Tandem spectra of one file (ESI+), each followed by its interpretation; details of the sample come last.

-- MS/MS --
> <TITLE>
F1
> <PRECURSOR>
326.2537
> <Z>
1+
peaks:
[57.034,6] (C3H5O+)
[59.050,100] (C3H7O+)
[70.066,8]
[117.091,37] (C6H13O2+)
[127.087,11]
[146.060,7]
[155.081,8]
[175.133,12] (C9H19O3+)
[253.170,9]
[282.160,7]
[283.144,12]
[309.226,28] (C15H33O6+)
Interpretation: [M+NH4]+ of C15H32O6; best candidate, uncertain: PPG (5), CC(O)COC(C)COC(C)COC(C)COC(C)CO. Likely class: Organooxygen compounds. Confidence 0.68. Observed at 7.6 min.
Chance of each structure for C15H32O6 [M+NH4]+: PPG (5), CC(O)COC(C)COC(C)COC(C)COC(C)CO: 68%; OCCCOCCCOCCCOCCCOCCCO: 9%; CC(O)COCC(C)OC(C)COCC(C)OC(C)CO: 3%; not listed: 20%

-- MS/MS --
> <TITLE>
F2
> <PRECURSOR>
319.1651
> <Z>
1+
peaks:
[88.040,10] (C3H6NO2+)
[154.086,7] (C8H12NO2+)
[162.127,6] (C11H16N+)
[178.086,12] (C10H12NO2+)
[191.081,16] (C10H11N2O2+)
[204.138,10] (C13H18NO+)
[214.122,100] (C14H16NO+)
[215.126,7]
[240.232,33]
[242.116,7] (C15H16NO2+)
[260.128,29] (C15H18NO3+)
[274.118,11]
[300.252,39]
[301.256,11]
[302.112,9]
[319.163,7] (C17H23N2O4+ precursor)
Interpretation: Best ion formula, uncertain: C17H23N2O4+. Confidence 0.87. Observed at 7.6 min.

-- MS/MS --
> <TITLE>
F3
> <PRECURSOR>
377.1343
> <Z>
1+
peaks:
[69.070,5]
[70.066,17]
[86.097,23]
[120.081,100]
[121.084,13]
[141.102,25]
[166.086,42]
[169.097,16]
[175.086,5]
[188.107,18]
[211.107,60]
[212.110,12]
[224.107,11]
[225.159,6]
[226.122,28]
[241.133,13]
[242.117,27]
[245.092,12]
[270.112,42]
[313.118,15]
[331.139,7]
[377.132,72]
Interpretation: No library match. Tentative formulas, best first: C18H21N2O7+ (score 0.55, explains 90%). The first would be C18H20N2O7 as [M+H]+. If C18H21N2O7+: peaks explained: 313.118 C17H17N2O4+, 270.112 C16H16NO3+, 245.092 C13H13N2O3+, 242.117 C15H16NO2+, 241.133 C15H17N2O+, 226.122 C15H16NO+, 224.107 C15H14NO+, 211.107 C10H15N2O3+, 188.107 C12H14NO+, 175.086 C10H11N2O+, 169.097 C8H13N2O2+, 166.086 C9H12NO2+, 141.102 C7H13N2O+, 120.081 C8H10N+, 86.097 C5H12N+, 70.066 C4H8N+, 69.070 C5H9+. Mass differences fit CH2O2 + H2O to 313.118, C5H8O4 to 245.092. Observed at 7.6 min.

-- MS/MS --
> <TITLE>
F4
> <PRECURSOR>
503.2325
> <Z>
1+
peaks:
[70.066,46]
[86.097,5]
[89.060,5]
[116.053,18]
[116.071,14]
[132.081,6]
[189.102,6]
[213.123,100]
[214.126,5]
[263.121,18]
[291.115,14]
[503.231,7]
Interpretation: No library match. No formula scored well. Small ions: 132.081 C9H10N+, 116.071 C5H10NO2+, 70.066 C4H8N+. Observed at 7.6 min.

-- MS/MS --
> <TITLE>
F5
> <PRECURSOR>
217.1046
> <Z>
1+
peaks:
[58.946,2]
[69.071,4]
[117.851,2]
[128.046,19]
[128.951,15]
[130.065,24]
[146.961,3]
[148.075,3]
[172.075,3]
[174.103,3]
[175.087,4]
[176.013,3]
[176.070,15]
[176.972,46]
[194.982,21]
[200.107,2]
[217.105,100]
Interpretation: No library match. No formula scored well. Observed at 7.7 min.

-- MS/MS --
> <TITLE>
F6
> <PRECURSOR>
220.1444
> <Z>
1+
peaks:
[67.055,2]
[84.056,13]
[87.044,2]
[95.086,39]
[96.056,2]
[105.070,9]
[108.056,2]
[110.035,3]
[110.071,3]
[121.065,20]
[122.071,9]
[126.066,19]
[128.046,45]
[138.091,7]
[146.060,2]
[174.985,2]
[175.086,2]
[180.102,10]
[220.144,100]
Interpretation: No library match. No formula scored well. Small ions: 121.065 C8H9O+, 110.035 C4H4N3O+, 105.070 C8H9+, 95.086 C7H11+. Observed at 7.7 min.

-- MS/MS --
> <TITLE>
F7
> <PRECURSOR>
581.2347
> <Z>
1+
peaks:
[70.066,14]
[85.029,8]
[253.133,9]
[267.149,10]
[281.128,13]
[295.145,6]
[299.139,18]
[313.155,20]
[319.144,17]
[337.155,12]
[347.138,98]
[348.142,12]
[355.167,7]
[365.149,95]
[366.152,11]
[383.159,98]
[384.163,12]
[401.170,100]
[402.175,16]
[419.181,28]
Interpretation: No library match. No formula scored well. Mass differences fit C6H10O5 to 419.181, C6H12O6 to 401.170. Small ions: 85.029 C4H5O2+, 70.066 C4H8N+. Observed at 7.7 min.

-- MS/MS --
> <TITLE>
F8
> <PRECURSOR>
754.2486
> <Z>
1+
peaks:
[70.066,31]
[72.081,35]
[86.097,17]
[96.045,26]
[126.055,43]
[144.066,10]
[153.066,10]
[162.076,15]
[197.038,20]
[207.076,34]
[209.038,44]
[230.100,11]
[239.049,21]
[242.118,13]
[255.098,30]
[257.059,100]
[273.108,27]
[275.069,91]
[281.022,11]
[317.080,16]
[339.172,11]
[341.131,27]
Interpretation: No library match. No formula scored well. Small ions: 144.066 C6H10NO3+, 126.055 C6H8NO2+, 96.045 C5H6NO+, 86.097 C5H12N+, 72.081 C4H10N+, 70.066 C4H8N+. Observed at 7.7 min.

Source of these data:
Organisms in the study include: Maribacter ulvicola strain DSM 15366, Algoriphagus sp. PR1, Zobellia uliginosa, Labrenzia sp. 011
Medium: marine broth
Extract: SPE with methanol steps (20, 50, 100%)
Title: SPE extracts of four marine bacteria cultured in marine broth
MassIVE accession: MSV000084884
